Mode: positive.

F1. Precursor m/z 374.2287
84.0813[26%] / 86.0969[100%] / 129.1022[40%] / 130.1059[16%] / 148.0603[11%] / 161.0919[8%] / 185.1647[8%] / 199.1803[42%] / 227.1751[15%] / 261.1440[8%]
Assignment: [M+H]+ of C17H31N3O6; a weak lead is Ile-Ile-Glu, CCC(C)C(N)C(=O)NC(C(=O)NC(CCC(=O)O)C(=O)O)C(C)CC or something close to it. Estimated probability 0.51. Retention 2.8 min.
Peak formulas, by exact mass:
m/z 84.0813 C5H10N+
m/z 86.0969 C5H12N+
m/z 129.1022 C6H13N2O+
m/z 148.0603 C5H10NO4+
m/z 161.0919 C6H13N2O3+
m/z 185.1647 C10H21N2O+
m/z 199.1803 C11H23N2O+
m/z 227.1751 C12H23N2O2+
Candidates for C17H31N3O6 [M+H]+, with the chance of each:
Ile-Ile-Glu, CCC(C)C(N)C(=O)NC(C(=O)NC(CCC(=O)O)C(=O)O)C(C)CC, p=0.16
Leu-Leu-Glu, CC(C)CC(N)C(=O)NC(CC(C)C)C(=O)NC(CCC(=O)O)C(=O)O, p=0.10
Ile-Leu-Glu, CCC(C)C(N)C(=O)NC(CC(C)C)C(=O)NC(CCC(=O)O)C(=O)O, p=0.07
Leu-Ile-Glu, CCC(C)C(NC(=O)C(N)CC(C)C)C(=O)NC(CCC(=O)O)C(=O)O, p=0.05
other, p=0.62

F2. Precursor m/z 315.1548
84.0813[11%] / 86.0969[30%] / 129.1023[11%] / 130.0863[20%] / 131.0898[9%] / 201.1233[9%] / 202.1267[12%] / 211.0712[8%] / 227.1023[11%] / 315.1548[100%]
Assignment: Best ion formula, uncertain: C14H23N2O6+. Estimated probability 0.58. Retention 3.1 min.
Peak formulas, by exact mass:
m/z 84.0813 C5H10N+
m/z 86.0969 C5H12N+
m/z 129.1023 C6H13N2O+
m/z 130.0863 C6H12NO2+
m/z 201.1233 C9H17N2O3+
m/z 211.0712 C9H11N2O4+
m/z 227.1023 C10H15N2O4+ (C4H8O2 lost)
m/z 315.1548 C14H23N2O6+ precursor

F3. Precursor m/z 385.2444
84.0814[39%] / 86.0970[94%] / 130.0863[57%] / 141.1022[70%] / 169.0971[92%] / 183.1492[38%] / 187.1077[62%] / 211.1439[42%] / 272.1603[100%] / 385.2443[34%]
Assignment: Likely formula C18H32N4O5 ([M+H]+, ion C18H33N4O5+). Estimated probability 0.79. Retention 3.1 min.
Peak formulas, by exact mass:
m/z 84.0814 C5H10N+
m/z 86.0970 C5H12N+
m/z 130.0863 C6H12NO2+
m/z 141.1022 C7H13N2O+
m/z 169.0971 C8H13N2O2+
m/z 183.1492 C10H19N2O+
m/z 187.1077 C8H15N2O3+
m/z 211.1439 C11H19N2O2+
m/z 272.1603 C12H22N3O4+
m/z 385.2443 C18H33N4O5+ precursor

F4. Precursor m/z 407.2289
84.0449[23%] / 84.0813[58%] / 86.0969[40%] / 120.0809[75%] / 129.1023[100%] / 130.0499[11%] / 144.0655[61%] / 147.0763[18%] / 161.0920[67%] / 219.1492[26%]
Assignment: [M+H]+ of C20H30N4O5; a weak lead is Phe-Leu-Gln, CC(C)CC(NC(=O)C(N)Cc1ccccc1)C(=O)NC(CCC(N)=O)C(=O)O or something close to it. Estimated probability 0.51. Retention 3.2 min.
Peak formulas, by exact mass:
m/z 84.0449 C4H6NO+
m/z 84.0813 C5H10N+
m/z 86.0969 C5H12N+
m/z 129.1023 C6H13N2O+
m/z 130.0499 C5H8NO3+
m/z 144.0655 C6H10NO3+
m/z 147.0763 C5H11N2O3+
m/z 161.0920 C6H13N2O3+
m/z 219.1492 C13H19N2O+

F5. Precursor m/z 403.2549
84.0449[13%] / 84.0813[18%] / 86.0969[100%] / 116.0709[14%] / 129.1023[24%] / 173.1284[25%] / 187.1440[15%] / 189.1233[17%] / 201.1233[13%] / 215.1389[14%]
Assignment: Best ion formula, uncertain: C18H35N4O6+. Estimated probability 0.60. Retention 3.3 min.
Peak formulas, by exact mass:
m/z 84.0449 C4H6NO+
m/z 84.0813 C5H10N+
m/z 86.0969 C5H12N+
m/z 116.0709 C5H10NO2+
m/z 129.1023 C6H13N2O+
m/z 173.1284 C8H17N2O2+
m/z 187.1440 C9H19N2O2+
m/z 189.1233 C8H17N2O3+
m/z 201.1233 C9H17N2O3+
m/z 215.1389 C10H19N2O3+

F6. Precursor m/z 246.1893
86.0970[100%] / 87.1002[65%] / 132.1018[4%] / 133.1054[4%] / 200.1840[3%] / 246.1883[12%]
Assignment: Best ion formula, uncertain: C12H25N2O3+. What was isolated is the M+1 isotope of that ion. Estimated probability 0.53. Retention 3.3 min.

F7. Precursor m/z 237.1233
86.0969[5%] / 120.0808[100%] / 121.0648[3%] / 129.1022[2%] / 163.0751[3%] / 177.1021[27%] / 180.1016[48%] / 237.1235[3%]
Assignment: Likely methyl (2S)-2-[(2-aminoacetyl)amino]-3-phenylpropanoate, COC(=O)C(Cc1ccccc1)NC(=O)CN or a close isomer (C12H16N2O3, [M+H]+). Class: Carboxylic acids and derivatives. Estimated probability 0.75. Retention 3.3 min.
Peak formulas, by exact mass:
m/z 86.0969 C5H12N+
m/z 177.1021 C10H13N2O+ (C2H4O2 lost)
m/z 180.1016 C10H14NO2+ (C2H3NO lost)
m/z 237.1235 C12H17N2O3+ precursor
Candidates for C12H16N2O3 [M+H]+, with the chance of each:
methyl (2S)-2-[(2-aminoacetyl)amino]-3-phenylpropanoate, COC(=O)C(Cc1ccccc1)NC(=O)CN, p=0.75
other, p=0.25

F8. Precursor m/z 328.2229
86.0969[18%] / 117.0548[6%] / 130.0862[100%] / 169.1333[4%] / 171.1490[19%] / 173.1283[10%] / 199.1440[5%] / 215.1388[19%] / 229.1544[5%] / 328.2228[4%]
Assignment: Likely formula C16H29N3O4 ([M+H]+, ion C16H30N3O4+). Estimated probability 0.77. Retention 3.3 min.
Peak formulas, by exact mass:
m/z 86.0969 C5H12N+
m/z 117.0548 C5H9O3+
m/z 130.0862 C6H12NO2+
m/z 171.1490 C9H19N2O+
m/z 173.1283 C8H17N2O2+
m/z 199.1440 C10H19N2O2+
m/z 215.1388 C10H19N2O3+
m/z 229.1544 C11H21N2O3+ (C5H9NO lost)
m/z 328.2228 C16H30N3O4+ precursor

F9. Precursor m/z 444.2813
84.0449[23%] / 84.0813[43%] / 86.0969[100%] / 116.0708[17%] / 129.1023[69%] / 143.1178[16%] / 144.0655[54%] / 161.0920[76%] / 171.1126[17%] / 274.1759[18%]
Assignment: Best ion formula, uncertain: C20H38N5O6+. Estimated probability 0.61. Retention 3.4 min.
Peak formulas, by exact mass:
m/z 84.0449 C4H6NO+
m/z 84.0813 C5H10N+
m/z 86.0969 C5H12N+
m/z 116.0708 C5H10NO2+
m/z 129.1023 C6H13N2O+
m/z 143.1178 C7H15N2O+
m/z 144.0655 C6H10NO3+
m/z 161.0920 C6H13N2O3+
m/z 171.1126 C8H15N2O2+
m/z 274.1759 C12H24N3O4+

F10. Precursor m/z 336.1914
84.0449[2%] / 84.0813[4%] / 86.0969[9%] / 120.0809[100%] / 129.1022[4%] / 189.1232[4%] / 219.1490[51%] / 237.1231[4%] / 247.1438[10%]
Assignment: [M+H]+ of C17H25N3O4; a weak lead is Phe-Val-Ala, CC(NC(=O)C(NC(=O)C(N)Cc1ccccc1)C(C)C)C(=O)O or something close to it. Estimated probability 0.50. Retention 3.4 min.
Peak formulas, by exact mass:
m/z 84.0813 C5H10N+
m/z 86.0969 C5H12N+
m/z 129.1022 C6H13N2O+
m/z 189.1232 C8H17N2O3+
m/z 219.1490 C13H19N2O+
m/z 247.1438 C14H19N2O2+ (C3H7NO2 lost)
Candidates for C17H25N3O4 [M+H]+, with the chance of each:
Phe-Val-Ala, CC(NC(=O)C(NC(=O)C(N)Cc1ccccc1)C(C)C)C(=O)O, p=0.21
other, p=0.79

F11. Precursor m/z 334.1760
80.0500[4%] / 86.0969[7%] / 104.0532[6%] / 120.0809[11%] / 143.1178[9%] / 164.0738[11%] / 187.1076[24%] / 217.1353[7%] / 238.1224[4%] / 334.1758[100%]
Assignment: Best ion formula, uncertain: C17H24N3O4+. This scan alone may not settle the call. Estimated probability 0.73. Retention 3.4 min.
Peak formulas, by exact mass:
m/z 80.0500 C5H6N+
m/z 86.0969 C5H12N+
m/z 143.1178 C7H15N2O+
m/z 187.1076 C8H15N2O3+
m/z 238.1224 C16H16NO+ (CH8N2O3 lost)
m/z 334.1758 C17H24N3O4+ precursor
Candidates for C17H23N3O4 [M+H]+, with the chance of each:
Ala-Phe-Pro, CC(N)C(=O)NC(Cc1ccccc1)C(=O)N1CCCC1C(=O)O, p=0.24
other, p=0.76

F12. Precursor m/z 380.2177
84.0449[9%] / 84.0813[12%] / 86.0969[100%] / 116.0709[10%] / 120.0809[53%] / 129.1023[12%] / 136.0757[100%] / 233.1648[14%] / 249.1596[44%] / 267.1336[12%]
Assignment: [M+H]+ of C19H29N3O5; a weak lead is Leu-Thr-Phe, CC(C)CC(N)C(=O)NC(C(=O)NC(Cc1ccccc1)C(=O)O)C(C)O or something close to it. Estimated probability 0.50. Retention 3.6 min.
Peak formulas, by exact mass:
m/z 84.0449 C4H6NO+
m/z 84.0813 C5H10N+
m/z 86.0969 C5H12N+
m/z 116.0709 C5H10NO2+
m/z 129.1023 C6H13N2O+
m/z 136.0757 C8H10NO+
m/z 233.1648 C14H21N2O+
m/z 249.1596 C14H21N2O2+
m/z 267.1336 C13H19N2O4+

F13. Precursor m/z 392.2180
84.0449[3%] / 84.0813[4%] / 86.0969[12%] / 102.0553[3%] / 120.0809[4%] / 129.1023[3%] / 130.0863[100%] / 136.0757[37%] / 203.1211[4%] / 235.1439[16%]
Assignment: Likely formula C20H29N3O5 ([M+H]+, ion C20H30N3O5+). This scan alone may not settle the call. Estimated probability 0.85. Retention 3.6 min.
Peak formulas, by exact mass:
m/z 86.0969 C5H12N+
m/z 130.0863 C6H12NO2+
m/z 136.0757 C8H10NO+
m/z 235.1439 C13H19N2O2+

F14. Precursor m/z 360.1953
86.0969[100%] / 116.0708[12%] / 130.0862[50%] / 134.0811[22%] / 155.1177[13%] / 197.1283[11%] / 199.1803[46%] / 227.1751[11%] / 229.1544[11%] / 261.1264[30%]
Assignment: Likely formula C16H29N3O4S ([M+H]+, ion C16H30N3O4S+). Class: Carboxylic acids and derivatives. This scan alone may not settle the call. Estimated probability 0.90. Retention 3.7 min.
Peak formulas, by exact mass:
m/z 86.0969 C5H12N+
m/z 116.0708 C5H10NO2+
m/z 130.0862 C6H12NO2+
m/z 134.0811 C5H12NO3+
m/z 155.1177 C8H15N2O+
m/z 197.1283 C10H17N2O2+
m/z 199.1803 C11H23N2O+
m/z 227.1751 C12H23N2O2+
m/z 229.1544 C11H21N2O3+
m/z 261.1264 C11H21N2O3S+ (C5H9NO lost)

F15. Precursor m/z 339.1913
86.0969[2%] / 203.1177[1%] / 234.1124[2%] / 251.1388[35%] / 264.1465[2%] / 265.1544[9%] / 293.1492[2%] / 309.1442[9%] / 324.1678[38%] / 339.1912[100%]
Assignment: Best ion formula, uncertain: C17H27N2O5+. Estimated probability 0.79. Retention 3.8 min.
Peak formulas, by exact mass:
m/z 86.0969 C5H12N+
m/z 251.1388 C13H19N2O3+ (C4H8O2 lost)
m/z 265.1544 C14H21N2O3+ (C3H6O2 lost)
m/z 293.1492 C15H21N2O4+ (C2H6O lost)
m/z 309.1442 C15H21N2O5+ (C2H6 lost)
m/z 324.1678 C16H24N2O5+•
m/z 339.1912 C17H27N2O5+ precursor

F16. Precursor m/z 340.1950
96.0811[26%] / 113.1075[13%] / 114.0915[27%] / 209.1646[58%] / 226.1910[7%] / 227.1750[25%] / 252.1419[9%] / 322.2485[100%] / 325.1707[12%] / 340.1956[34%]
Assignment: Best ion formula, uncertain: C17H27N2O5+. What was isolated is the M+1 isotope of that ion. Estimated probability 0.76. Retention 3.8 min.

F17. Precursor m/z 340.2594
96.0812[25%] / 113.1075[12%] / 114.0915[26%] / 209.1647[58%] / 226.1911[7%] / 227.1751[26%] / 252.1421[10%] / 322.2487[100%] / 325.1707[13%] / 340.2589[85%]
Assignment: [M+H]+ of C18H33N3O3, probably O=C1CCCCCNC(=O)CCCCCNC(=O)CCCCCN1. Class: Lactams. Estimated probability 0.74. Retention 3.8 min.
Peak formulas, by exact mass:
m/z 96.0812 C6H10N+
m/z 113.1075 C6H13N2+
m/z 114.0915 C6H12NO+
m/z 209.1647 C12H21N2O+
m/z 226.1911 C12H24N3O+
m/z 227.1751 C12H23N2O2+
m/z 322.2487 C18H32N3O2+ (H2O lost)
m/z 340.2589 C18H34N3O3+ precursor
Candidates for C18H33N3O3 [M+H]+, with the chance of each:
O=C1CCCCCNC(=O)CCCCCNC(=O)CCCCCN1, p=0.74
other, p=0.26

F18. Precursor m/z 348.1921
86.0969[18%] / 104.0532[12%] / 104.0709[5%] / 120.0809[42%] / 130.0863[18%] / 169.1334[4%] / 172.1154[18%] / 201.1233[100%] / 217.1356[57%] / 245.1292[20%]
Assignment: Likely formula C18H25N3O4 ([M+H]+, ion C18H26N3O4+). This scan alone may not settle the call. Estimated probability 0.84. Retention 3.8 min.
Peak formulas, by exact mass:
m/z 86.0969 C5H12N+
m/z 104.0709 C4H10NO2+
m/z 130.0863 C6H12NO2+
m/z 201.1233 C9H17N2O3+
m/z 245.1292 C14H17N2O2+
Candidates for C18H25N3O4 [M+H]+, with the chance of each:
COC(=O)C(Cc1ccccc1)NC(=O)C(C)NC(=O)C1CCCN1 (in silico), p=0.15
other, p=0.85

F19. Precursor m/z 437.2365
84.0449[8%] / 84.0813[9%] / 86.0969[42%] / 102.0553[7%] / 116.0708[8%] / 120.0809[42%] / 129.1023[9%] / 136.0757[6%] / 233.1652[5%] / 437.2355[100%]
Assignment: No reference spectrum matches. Formula: undetermined. By mass alone: 136.0757 C8H10NO+, 129.1023 C6H13N2O+, 116.0708 C5H10NO2+, 102.0553 C4H8NO2+, 86.0969 C5H12N+, 84.0813 C5H10N+, 84.0449 C4H6NO+. Commonly read as 86.0969 (leucine or isoleucine immonium), 84.0813 (lysine or pipecolate immonium), 84.0449 (glutamate or glutamine fragment), though other structures fit. Retention 3.8 min.

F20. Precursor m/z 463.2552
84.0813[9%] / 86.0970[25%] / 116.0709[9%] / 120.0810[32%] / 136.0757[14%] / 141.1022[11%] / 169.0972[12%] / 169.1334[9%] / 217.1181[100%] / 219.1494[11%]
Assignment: Best ion formula, uncertain: C23H35N4O6+. Estimated probability 0.60. Retention 3.9 min.
Peak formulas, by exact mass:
m/z 84.0813 C5H10N+
m/z 86.0970 C5H12N+
m/z 116.0709 C5H10NO2+
m/z 136.0757 C8H10NO+
m/z 141.1022 C7H13N2O+
m/z 169.0972 C8H13N2O2+
m/z 169.1334 C9H17N2O+
m/z 217.1181 C9H17N2O4+
m/z 219.1494 C13H19N2O+

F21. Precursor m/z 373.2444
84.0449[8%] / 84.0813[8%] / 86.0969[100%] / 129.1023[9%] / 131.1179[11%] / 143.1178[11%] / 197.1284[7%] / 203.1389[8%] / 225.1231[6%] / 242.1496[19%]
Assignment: [M+H]+ of C17H32N4O5; a weak lead is Gln-Leu-Ile, CCC(C)C(NC(=O)C(CC(C)C)NC(=O)C(N)CCC(N)=O)C(=O)O or something close to it. Estimated probability 0.51. Retention 3.9 min.
Peak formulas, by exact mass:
m/z 84.0449 C4H6NO+
m/z 84.0813 C5H10N+
m/z 86.0969 C5H12N+
m/z 129.1023 C6H13N2O+
m/z 131.1179 C6H15N2O+
m/z 143.1178 C7H15N2O+
m/z 197.1284 C10H17N2O2+
m/z 203.1389 C9H19N2O3+
m/z 225.1231 C11H17N2O3+
m/z 242.1496 C11H20N3O3+

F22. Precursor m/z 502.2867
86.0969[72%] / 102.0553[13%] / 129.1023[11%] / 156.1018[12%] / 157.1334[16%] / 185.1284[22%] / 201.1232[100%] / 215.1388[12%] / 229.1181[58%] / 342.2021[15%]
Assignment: Best ion formula, uncertain: C22H40N5O8+. The call may need more than this one scan. Estimated probability 0.69. Retention 4.0 min.
Peak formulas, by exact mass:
m/z 86.0969 C5H12N+
m/z 102.0553 C4H8NO2+
m/z 129.1023 C6H13N2O+
m/z 156.1018 C8H14NO2+
m/z 157.1334 C8H17N2O+
m/z 185.1284 C9H17N2O2+
m/z 201.1232 C9H17N2O3+
m/z 215.1388 C10H19N2O3+
m/z 229.1181 C10H17N2O4+
m/z 342.2021 C16H28N3O5+

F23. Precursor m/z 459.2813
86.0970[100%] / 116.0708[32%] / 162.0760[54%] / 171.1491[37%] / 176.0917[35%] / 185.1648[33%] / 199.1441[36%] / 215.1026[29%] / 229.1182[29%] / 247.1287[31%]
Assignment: Best ion formula, uncertain: C21H39N4O7+. Estimated probability 0.69. Retention 4.0 min.
Peak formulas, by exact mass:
m/z 86.0970 C5H12N+
m/z 116.0708 C5H10NO2+
m/z 162.0760 C6H12NO4+
m/z 171.1491 C9H19N2O+
m/z 176.0917 C7H14NO4+
m/z 185.1648 C10H21N2O+
m/z 199.1441 C10H19N2O2+
m/z 215.1026 C9H15N2O4+
m/z 229.1182 C10H17N2O4+
m/z 247.1287 C10H19N2O5+

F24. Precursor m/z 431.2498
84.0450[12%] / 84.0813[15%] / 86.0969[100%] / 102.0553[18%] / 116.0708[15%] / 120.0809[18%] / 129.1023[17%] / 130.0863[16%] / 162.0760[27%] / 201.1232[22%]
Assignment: Best ion formula, uncertain: C19H35N4O7+. Estimated probability 0.58. Retention 4.0 min.
Peak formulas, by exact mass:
m/z 84.0450 C4H6NO+
m/z 84.0813 C5H10N+
m/z 86.0969 C5H12N+
m/z 102.0553 C4H8NO2+
m/z 116.0708 C5H10NO2+
m/z 129.1023 C6H13N2O+
m/z 130.0863 C6H12NO2+
m/z 162.0760 C6H12NO4+
m/z 201.1232 C9H17N2O3+

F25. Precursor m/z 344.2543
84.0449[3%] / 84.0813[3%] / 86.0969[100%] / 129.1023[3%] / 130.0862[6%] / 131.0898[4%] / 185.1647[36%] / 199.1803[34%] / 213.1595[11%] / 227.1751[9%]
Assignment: [M+H]+ of C17H33N3O4; a weak lead is Val-Leu-Ile, CCC(C)C(NC(=O)C(CC(C)C)NC(=O)C(N)C(C)C)C(=O)O or something close to it. Class: Polypeptides. Estimated probability 0.51. Retention 4.0 min.
Peak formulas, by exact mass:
m/z 86.0969 C5H12N+
m/z 130.0862 C6H12NO2+
m/z 185.1647 C10H21N2O+
m/z 199.1803 C11H23N2O+
m/z 213.1595 C11H21N2O2+
m/z 227.1751 C12H23N2O2+

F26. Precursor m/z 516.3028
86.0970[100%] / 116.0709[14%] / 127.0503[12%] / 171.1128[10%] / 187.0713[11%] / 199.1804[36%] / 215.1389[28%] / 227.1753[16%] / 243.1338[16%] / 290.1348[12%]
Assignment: Best ion formula, uncertain: C23H42N5O8+. Estimated probability 0.62. Retention 4.1 min.
Peak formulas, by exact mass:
m/z 86.0970 C5H12N+
m/z 116.0709 C5H10NO2+
m/z 127.0503 C5H7N2O2+
m/z 171.1128 C8H15N2O2+
m/z 187.0713 C7H11N2O4+
m/z 199.1804 C11H23N2O+
m/z 215.1389 C10H19N2O3+
m/z 227.1753 C12H23N2O2+
m/z 243.1338 C11H19N2O4+
m/z 290.1348 C11H20N3O6+

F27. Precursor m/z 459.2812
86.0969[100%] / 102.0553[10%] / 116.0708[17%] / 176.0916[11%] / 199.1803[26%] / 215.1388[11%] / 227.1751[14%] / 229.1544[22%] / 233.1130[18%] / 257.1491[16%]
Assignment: Best ion formula, uncertain: C21H39N4O7+. Estimated probability 0.54. Retention 4.3 min.
Peak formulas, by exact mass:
m/z 86.0969 C5H12N+
m/z 102.0553 C4H8NO2+
m/z 116.0708 C5H10NO2+
m/z 176.0916 C7H14NO4+
m/z 199.1803 C11H23N2O+
m/z 215.1388 C10H19N2O3+
m/z 227.1751 C12H23N2O2+
m/z 229.1544 C11H21N2O3+
m/z 233.1130 C9H17N2O5+
m/z 257.1491 C12H21N2O4+

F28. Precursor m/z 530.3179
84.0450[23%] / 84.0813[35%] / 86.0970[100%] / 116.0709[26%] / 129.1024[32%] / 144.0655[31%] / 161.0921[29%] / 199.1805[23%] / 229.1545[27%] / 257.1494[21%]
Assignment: Best ion formula, uncertain: C24H44N5O8+. This scan alone may not settle the call. Estimated probability 0.76. Retention 4.4 min.
Peak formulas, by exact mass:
m/z 84.0450 C4H6NO+
m/z 84.0813 C5H10N+
m/z 86.0970 C5H12N+
m/z 116.0709 C5H10NO2+
m/z 129.1024 C6H13N2O+
m/z 144.0655 C6H10NO3+
m/z 161.0921 C6H13N2O3+
m/z 199.1805 C11H23N2O+
m/z 229.1545 C11H21N2O3+
m/z 257.1494 C12H21N2O4+

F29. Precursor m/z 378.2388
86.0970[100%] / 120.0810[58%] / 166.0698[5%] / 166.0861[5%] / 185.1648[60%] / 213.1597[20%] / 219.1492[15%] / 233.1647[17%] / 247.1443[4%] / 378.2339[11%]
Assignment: [M+H]+ of C20H31N3O4; a weak lead is Ile-Val-Phe, CCC(C)C(N)C(=O)NC(C(=O)NC(Cc1ccccc1)C(=O)O)C(C)C or something close to it. Class: Polypeptides. Estimated probability 0.52. Retention 4.6 min.
Peak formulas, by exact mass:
m/z 86.0970 C5H12N+
m/z 166.0861 C9H12NO2+
m/z 185.1648 C10H21N2O+
m/z 213.1597 C11H21N2O2+
m/z 219.1492 C13H19N2O+
m/z 233.1647 C14H21N2O+
m/z 247.1443 C14H19N2O2+
Candidates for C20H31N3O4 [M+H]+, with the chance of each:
Ile-Val-Phe, CCC(C)C(N)C(=O)NC(C(=O)NC(Cc1ccccc1)C(=O)O)C(C)C, p=0.13
Leu-Val-Phe, CC(C)CC(N)C(=O)NC(C(=O)NC(Cc1ccccc1)C(=O)O)C(C)C, p=0.10
Val-Leu-Phe, CC(C)CC(NC(=O)C(N)C(C)C)C(=O)NC(Cc1ccccc1)C(=O)O, p=0.07
Val-Ile-Phe, CCC(C)C(NC(=O)C(N)C(C)C)C(=O)NC(Cc1ccccc1)C(=O)O, p=0.06
other, p=0.64

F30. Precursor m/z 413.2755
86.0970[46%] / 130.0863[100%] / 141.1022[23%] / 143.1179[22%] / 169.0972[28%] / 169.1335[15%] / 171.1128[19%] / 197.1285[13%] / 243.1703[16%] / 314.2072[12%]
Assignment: Likely formula C20H36N4O5 ([M+H]+, ion C20H37N4O5+). Estimated probability 0.84. Retention 4.6 min.
Peak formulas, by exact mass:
m/z 86.0970 C5H12N+
m/z 130.0863 C6H12NO2+
m/z 141.1022 C7H13N2O+
m/z 143.1179 C7H15N2O+
m/z 169.0972 C8H13N2O2+
m/z 169.1335 C9H17N2O+
m/z 171.1128 C8H15N2O2+
m/z 197.1285 C10H17N2O2+
m/z 243.1703 C12H23N2O3+
m/z 314.2072 C15H28N3O4+ (C5H9NO lost)

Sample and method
Species named by the depositors: Lingulodinium
Instrument: Q Exactive
Study design: Environmental metabolomics of seawater dissolved organic matter and sea spray aerosol collected during a spring dinoflagellate red tide at a coastal pier. Samples were taken on successive days to follow changes over the bloom.
Method: positive mode
Material: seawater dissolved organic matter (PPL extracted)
Setting: coastal pier, red tide bloom
Title: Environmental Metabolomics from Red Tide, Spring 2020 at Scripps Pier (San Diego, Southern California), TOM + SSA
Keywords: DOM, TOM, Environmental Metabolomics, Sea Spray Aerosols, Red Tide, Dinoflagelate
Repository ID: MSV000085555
